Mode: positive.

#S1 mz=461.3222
220.178 : 100%; 219.174 : 94% "C15H23O+"; 95.085 : 56% "C7H11+"; 109.101 : 46% "C8H13+"; 119.086 : 44% "C9H11+"; 173.133 : 43% "C13H17+"; 107.086 : 42% "C8H11+"; 161.133 : 39% "C12H17+"; 81.070 : 38% "C6H9+"; 121.101 : 37%.
Assignment: Tentative composition C28H45O5+. This scan alone may not settle the call. It comes off at 252 s.

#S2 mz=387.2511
369.242 : 100% "C24H33O3+ (loss of H2O)"; 323.237 : 76% "C23H31O+ (loss of CH2O2 + H2O)"; 97.065 : 41% "C6H9O+"; 351.232 : 39% "C24H31O2+ (loss of 2 H2O)"; 109.065 : 35% "C7H9O+"; 370.246 : 23%; 145.101 : 22% "C11H13+"; 324.240 : 20%; 387.253 : 17% "C24H35O4+ (precursor)"; 95.086 : 16% "C7H11+".
Assignment: [M+H]+ of C24H34O4; a weak lead is 3,12-Dioxochol-4-en-24-oic Acid, CC(CCC(=O)O)C1CCC2C3CCC4=CC(=O)CCC4(C)C3CC(=O)C12C or something close to it. Likely class: Steroids and steroid derivatives. It comes off at 265 s.
Structure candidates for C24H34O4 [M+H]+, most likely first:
3,12-Dioxochol-4-en-24-oic Acid, CC(CCC(=O)O)C1CCC2C3CCC4=CC(=O)CCC4(C)C3CC(=O)C12C 0.40
CC12CCC(=O)C=C1CCC1C2CCC2(C)C1C1CCC1C2(O)CCC(=O)O 0.03
none of these 0.57

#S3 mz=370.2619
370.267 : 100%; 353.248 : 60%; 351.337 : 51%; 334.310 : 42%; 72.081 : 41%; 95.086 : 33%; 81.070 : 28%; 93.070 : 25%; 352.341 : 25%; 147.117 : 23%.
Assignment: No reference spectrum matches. Formula: undetermined. By mass alone: 147.117 C11H15+, 95.086 C7H11+, 93.070 C7H9+, 81.070 C6H9+, 72.081 C4H10N+. It comes off at 266 s.

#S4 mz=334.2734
334.274 : 100% "C21H36NO2+ (precursor)"; 80.050 : 26% "C5H6N+"; 69.070 : 2% "C5H9+"; 83.086 : 2% "C6H11+"; 81.053 : 1%; 57.070 : 1% "C4H9+"; 55.055 : 1% "C4H7+"; 81.070 : 1% "C6H9+"; 95.086 : 1% "C7H11+"; 71.086 : 1%.
Assignment: [M]+ of C21H36NO2; probably 16-pyridin-1-ium-1-ylhexadecanoic acid, O=C(O)CCCCCCCCCCCCCCC[n+]1ccccc1 or a near isomer. It comes off at 260 s.
Structure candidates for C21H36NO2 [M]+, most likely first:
16-pyridin-1-ium-1-ylhexadecanoic acid, O=C(O)CCCCCCCCCCCCCCC[n+]1ccccc1 0.72
none of these 0.28

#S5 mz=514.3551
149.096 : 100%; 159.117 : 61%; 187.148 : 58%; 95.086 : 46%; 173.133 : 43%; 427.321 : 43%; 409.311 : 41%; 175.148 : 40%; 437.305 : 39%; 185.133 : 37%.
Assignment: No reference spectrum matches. Candidate ion formulas, none certain: C31H48NO5+, score 0.14. By mass alone: 173.133 C13H17+, 159.117 C12H15+, 95.086 C7H11+. It comes off at 255 s.

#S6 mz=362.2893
173.117 : 100% "C9H17O3+"; 187.133 : 58% "C10H19O3+"; 277.216 : 56% "C18H29O2+ (loss of CH11NO3)"; 109.101 : 55% "C8H13+"; 195.138 : 52% "C12H19O2+"; 155.107 : 43% "C9H15O2+"; 81.070 : 40% "C6H9+"; 125.096 : 40% "C8H13O+"; 149.133 : 40% "C11H17+"; 67.055 : 39% "C5H7+".
Assignment: Ion C19H40NO5+, likely [M+NH4]+ of C19H36O5; structure open. Likely class: Fatty Acyls. It comes off at 268 s.

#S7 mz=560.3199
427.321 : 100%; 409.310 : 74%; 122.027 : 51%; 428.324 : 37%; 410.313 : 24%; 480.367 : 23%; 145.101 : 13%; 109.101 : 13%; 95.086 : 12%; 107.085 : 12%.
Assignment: Composition C28H50NO8S+; not identified further. It comes off at 266 s.

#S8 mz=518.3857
367.300 : 100% "C26H39O+"; 393.126 : 88%; 95.085 : 73% "C7H11+"; 385.310 : 71% "C26H41O2+"; 107.085 : 66% "C8H11+"; 159.117 : 63% "C12H15+"; 161.133 : 59% "C12H17+"; 173.132 : 57% "C13H17+"; 483.317 : 55%; 145.101 : 54% "C11H13+".
Assignment: Tentative composition C31H52NO5+. This ion alone may not settle the call. It comes off at 255 s.

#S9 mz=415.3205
397.310 : 100% "C27H41O2+ (loss of H2O)"; 398.314 : 36%; 357.279 : 25% "C24H37O2+ (loss of C3H6O)"; 145.101 : 17% "C11H13+"; 95.086 : 17% "C7H11+"; 159.117 : 16% "C12H15+"; 147.117 : 16% "C11H15+"; 107.086 : 16% "C8H11+"; 161.132 : 15% "C12H17+"; 213.164 : 15% "C16H21+".
Assignment: [M+H-2H2O]+ of C27H46O5; a weak lead is trihydroxycholestanoic acid, CC(CCCC(C)C1CCC2C3C(O)CC4CC(O)CCC4(C)C3CC(O)C12C)C(=O)O or something close to it. Likely class: Steroids and steroid derivatives. It comes off at 264 s.
Structure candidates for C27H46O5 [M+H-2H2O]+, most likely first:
trihydroxycholestanoic acid, CC(CCCC(C)C1CCC2C3C(O)CC4CC(O)CCC4(C)C3CC(O)C12C)C(=O)O 0.16
CCC1C(O)C2C(CC(O)C3(C)C(C(C)CC(C)C(=O)O)CCC23)C2(C)CCC(O)CC12 0.03
none of these 0.81

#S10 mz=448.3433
413.305 : 100% "C27H41O3+ (loss of H2O + NH3)"; 395.294 : 47% "C27H39O2+ (loss of 2 H2O + NH3)"; 414.308 : 34%; 95.086 : 26% "C7H11+"; 133.065 : 23% "C9H9O+"; 109.101 : 23% "C8H13+"; 159.117 : 22% "C12H15+"; 81.070 : 22% "C6H9+"; 145.101 : 21% "C11H13+"; 396.299 : 19%.
Assignment: [M+NH4]+ of C27H42O4; a weak lead is CC(CCCC(C)C1CCC2C3C(O)CC4=CC(=O)CCC4(C)C3CCC12C)C(=O)O or something close to it. Likely class: Steroids and steroid derivatives. It comes off at 253 s.
Structure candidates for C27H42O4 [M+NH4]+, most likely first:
CC(CCCC(C)C1CCC2C3C(O)CC4=CC(=O)CCC4(C)C3CCC12C)C(=O)O 0.28
none of these 0.72

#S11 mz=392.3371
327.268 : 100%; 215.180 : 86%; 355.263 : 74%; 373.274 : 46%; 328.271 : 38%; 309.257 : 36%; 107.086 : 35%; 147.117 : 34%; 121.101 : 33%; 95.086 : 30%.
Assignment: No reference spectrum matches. Formula: undetermined. By mass alone: 147.117 C11H15+, 107.086 C8H11+, 95.086 C7H11+. It comes off at 264 s.

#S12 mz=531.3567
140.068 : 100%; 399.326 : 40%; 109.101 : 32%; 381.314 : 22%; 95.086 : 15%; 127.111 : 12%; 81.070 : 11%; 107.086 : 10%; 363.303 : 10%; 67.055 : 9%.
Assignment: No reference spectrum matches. Formula: undetermined. By mass alone: 109.101 C8H13+, 107.086 C8H11+, 95.086 C7H11+, 81.070 C6H9+, 67.055 C5H7+. It comes off at 265 s.

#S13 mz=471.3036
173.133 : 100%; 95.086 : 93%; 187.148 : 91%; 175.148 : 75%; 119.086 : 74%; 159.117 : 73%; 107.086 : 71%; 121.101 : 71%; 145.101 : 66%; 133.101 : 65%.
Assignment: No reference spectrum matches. Candidate ion formulas, none certain: C24H43N2O7+, score 0.12; C28H43N2O2S+, score 0.10; C29H44O3P+, score 0.09. By mass alone: 173.133 C13H17+, 159.117 C12H15+, 145.101 C11H13+, 119.086 C9H11+, 107.086 C8H11+, 95.086 C7H11+. It comes off at 259 s.

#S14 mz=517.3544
517.353 : 100% "C31H49O6+ (precursor)"; 465.253 : 57%; 447.242 : 51%; 367.300 : 26% "C26H39O+"; 466.256 : 21%; 173.132 : 19% "C13H17+"; 449.257 : 19%; 161.133 : 17% "C12H17+"; 95.086 : 16% "C7H11+"; 448.244 : 15%.
Assignment: Tentative composition C31H49O6+. This scan alone may not settle the call. It comes off at 267 s.

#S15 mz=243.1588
229.143 : 100% "C12H21O4+ (loss of CH2)"; 147.117 : 73% "C11H15+ (loss of C2H8O4)"; 165.127 : 34% "C11H17O+ (loss of C2H6O3)"; 175.112 : 18% "C12H15O+ (loss of CH8O3)"; 81.070 : 15% "C6H9+"; 230.147 : 15%; 193.122 : 13% "C12H17O2+ (loss of CH6O2)"; 157.101 : 12% "C12H13+ (loss of CH10O4)"; 123.117 : 12% "C9H15+"; 105.070 : 11% "C8H9+".
Assignment: Tentatively the lipid FA 12:2;O2 methyl ester (C13H22O4, [M+H]+). It comes off at 263 s.

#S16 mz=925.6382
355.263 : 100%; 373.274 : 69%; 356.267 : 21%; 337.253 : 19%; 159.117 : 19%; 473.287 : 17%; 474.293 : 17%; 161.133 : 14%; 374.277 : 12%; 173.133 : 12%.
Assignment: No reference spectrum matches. Formula: undetermined. By mass alone: 173.133 C13H17+, 161.133 C12H17+, 159.117 C12H15+. It comes off at 258 s.

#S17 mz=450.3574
397.310 : 100% "C27H41O2+ (loss of 2 H2O + NH3)"; 415.321 : 36% "C27H43O3+ (loss of H2O + NH3)"; 398.314 : 34%; 159.117 : 17% "C12H15+"; 355.263 : 15% "C24H35O2+ (loss of C3H13NO2)"; 145.101 : 13% "C11H13+"; 416.323 : 12%; 213.164 : 12% "C16H21+"; 95.086 : 10% "C7H11+"; 227.180 : 9% "C17H23+".
Assignment: Ion C27H48NO4+, likely [M+NH4]+ of C27H44O4; structure open. Likely class: Steroids and steroid derivatives. It comes off at 262 s.
Structure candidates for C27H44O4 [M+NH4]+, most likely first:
3beta,7alpha-Dihydroxy-5-cholestenoate, CC(CCCC(C)C1CCC2C3C(O)C=C4CC(O)CCC4(C)C3CCC12C)C(=O)O 0.17
CC(CCCC(C)C1CCC2C3=CCC4CC(O)CCC4(C)C3CC(O)C21C)C(=O)O (in silico) 0.03
none of these 0.80

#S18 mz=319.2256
273.221 : 100% "C19H29O+ (loss of CH2O2)"; 255.211 : 65% "C19H27+ (loss of CH2O2 + H2O)"; 80.050 : 47%; 301.216 : 44% "C20H29O2+ (loss of H2O)"; 319.225 : 42% "C20H31O3+ (precursor)"; 109.101 : 40% "C8H13+"; 123.117 : 37% "C9H15+"; 151.112 : 31% "C10H15O+"; 147.117 : 29% "C11H15+"; 274.224 : 23%.
Assignment: Ion C20H31O3+, likely [M+H]+ of C20H30O3; structure open. Likely class: Prenol lipids. It comes off at 265 s.
Structure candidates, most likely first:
Isosteviol, CC12CCC3C(CCC4C(C)(C(=O)O)CCCC34C)(CC1=O)C2 as [M+H]+ 0.12
Steviol, C=C1CC23CCC4C(C)(C(=O)O)CCCC4(C)C2CCC1(O)C3 as [M+H]+ 0.09
C=C1CCC2C(C)(C(=O)O)CCCC2(C)C1CCC(=CCO)CO as [M+H-H2O]+ 0.07
CC(C)C1=CC2(O)CCC3C(C)(C)CCCC34C(=O)OC24CC1 as [M+H]+ 0.05
none of these 0.67

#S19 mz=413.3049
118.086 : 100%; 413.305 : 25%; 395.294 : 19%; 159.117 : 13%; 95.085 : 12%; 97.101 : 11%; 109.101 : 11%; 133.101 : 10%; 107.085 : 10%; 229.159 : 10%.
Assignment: Composition C27H41O3+; not identified further. It comes off at 254 s.

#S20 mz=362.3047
362.306 : 100% "C23H40NO2+ (precursor)"; 91.054 : 47% "C7H7+"; 270.243 : 23% "C16H32NO2+ (loss of C7H8)"; 58.066 : 20% "C3H8N+"; 81.070 : 12% "C6H9+"; 95.086 : 11% "C7H11+"; 109.101 : 9% "C8H13+"; 71.049 : 9% "C4H7O+"; 57.070 : 7% "C4H9+"; 119.085 : 7% "C9H11+".
Assignment: [M]+ of C23H40NO2; probably C[N+](C)(CCCCCCCCCCCCCC(=O)O)Cc1ccccc1 or a near isomer. Likely class: Benzene and substituted derivatives. It comes off at 261 s.
Structure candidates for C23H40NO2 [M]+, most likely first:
C[N+](C)(CCCCCCCCCCCCCC(=O)O)Cc1ccccc1 0.74
none of these 0.26

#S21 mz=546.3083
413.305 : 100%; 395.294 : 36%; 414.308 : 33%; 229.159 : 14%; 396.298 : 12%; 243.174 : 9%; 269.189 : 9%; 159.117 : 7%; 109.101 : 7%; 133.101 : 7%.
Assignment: Tentative composition C27H48NO8S+. It comes off at 254 s.

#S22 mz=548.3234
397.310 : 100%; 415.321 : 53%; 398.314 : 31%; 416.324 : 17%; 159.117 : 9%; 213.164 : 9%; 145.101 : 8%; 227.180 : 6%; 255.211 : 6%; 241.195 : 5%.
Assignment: Ion C27H50NO8S+, likely [M+NH4]+ of C27H46O8S; structure open. It comes off at 262 s.

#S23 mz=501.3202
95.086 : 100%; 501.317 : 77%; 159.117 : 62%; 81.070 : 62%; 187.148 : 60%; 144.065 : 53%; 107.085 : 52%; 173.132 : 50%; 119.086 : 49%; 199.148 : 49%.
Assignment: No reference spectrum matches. Formula: undetermined. By mass alone: 173.132 C13H17+, 159.117 C12H15+, 144.065 C6H10NO3+, 119.086 C9H11+, 107.085 C8H11+, 95.086 C7H11+, 81.070 C6H9+. It comes off at 255 s.

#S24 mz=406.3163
353.248 : 100%; 371.258 : 44%; 335.237 : 41%; 95.086 : 27% "C7H11+"; 159.117 : 22% "C12H15+"; 81.070 : 21% "C6H9+"; 389.270 : 20%; 343.264 : 19%; 147.117 : 19% "C11H15+"; 157.101 : 18% "C12H13+".
Assignment: Tentative composition C21H44NO6+. This ion alone may not settle the call. It comes off at 258 s.

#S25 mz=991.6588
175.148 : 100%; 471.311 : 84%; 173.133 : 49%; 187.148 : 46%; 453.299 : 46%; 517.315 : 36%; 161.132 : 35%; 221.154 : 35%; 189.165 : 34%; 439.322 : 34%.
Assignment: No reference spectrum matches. Formula: undetermined. By mass alone: 173.133 C13H17+, 161.132 C12H17+. It comes off at 262 s.

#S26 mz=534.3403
175.148 : 100% "C13H19+"; 471.311 : 76% "C29H43O5+ (loss of CH5NO2)"; 453.300 : 53% "C29H41O4+ (loss of CH7NO3)"; 173.133 : 43% "C13H17+"; 517.316 : 41% "C30H45O7+ (loss of NH3)"; 109.101 : 39% "C8H13+"; 111.081 : 35% "C7H11O+"; 409.121 : 33%; 95.086 : 33% "C7H11+"; 425.306 : 32% "C28H41O3+".
Assignment: Ion C30H48NO7+, likely [M+NH4]+ of C30H44O7; structure open. It comes off at 261 s.

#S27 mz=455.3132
455.314 : 100% "C29H43O4+ (precursor)"; 413.266 : 43% "C26H37O4+ (loss of C3H6)"; 95.086 : 23% "C7H11+"; 159.117 : 19% "C12H15+"; 414.270 : 18%; 81.070 : 18% "C6H9+"; 187.148 : 17% "C14H19+"; 119.086 : 17% "C9H11+"; 121.101 : 16%; 173.132 : 16% "C13H17+".
Assignment: Composition C29H43O4+; not identified further. This scan alone may not settle the call. It comes off at 265 s.

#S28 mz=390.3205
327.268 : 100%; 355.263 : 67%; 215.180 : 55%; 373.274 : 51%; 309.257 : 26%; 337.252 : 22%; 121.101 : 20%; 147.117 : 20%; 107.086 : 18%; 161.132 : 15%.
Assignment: Composition C21H44NO5+; not identified further. This scan alone may not settle the call. Some main peaks are unassigned, so the spectrum may be mixed. It comes off at 268 s.

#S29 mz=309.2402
277.216 : 100% "C18H29O2+ (loss of CH4O)"; 71.086 : 90% "C5H11+"; 99.080 : 79% "C6H11O+"; 67.055 : 61% "C5H7+"; 81.070 : 60% "C6H9+"; 93.070 : 56% "C7H9+"; 151.112 : 50% "C10H15O+"; 107.086 : 49% "C8H11+"; 95.085 : 49% "C7H11+"; 125.096 : 48% "C8H13O+".
Assignment: Tentatively the lipid FA 18:3;O methyl ester (C19H32O3, [M+H]+). It comes off at 268 s.

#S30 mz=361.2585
275.200 : 100% "C18H27O2+ (loss of CH10O4)"; 293.210 : 97% "C18H29O3+ (loss of CH8O3)"; 91.054 : 95% "C7H7+"; 81.070 : 52% "C6H9+"; 270.242 : 45%; 95.086 : 36% "C7H11+"; 71.049 : 33% "C4H7O+"; 109.101 : 32% "C8H13+"; 58.066 : 31%; 121.101 : 29%.
Assignment: Tentatively the lipid FA 18:1;O4 methyl ester (C19H36O6, [M+H]+). It comes off at 258 s.

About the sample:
Species: Mus musculus
Acquired on: Q Exactive
Preparation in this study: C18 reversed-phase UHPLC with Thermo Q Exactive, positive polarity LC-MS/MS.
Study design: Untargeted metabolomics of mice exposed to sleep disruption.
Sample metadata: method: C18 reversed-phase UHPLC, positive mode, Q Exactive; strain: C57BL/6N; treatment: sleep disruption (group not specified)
Title: ONR MouseStudy
Tags: Sleep disruption
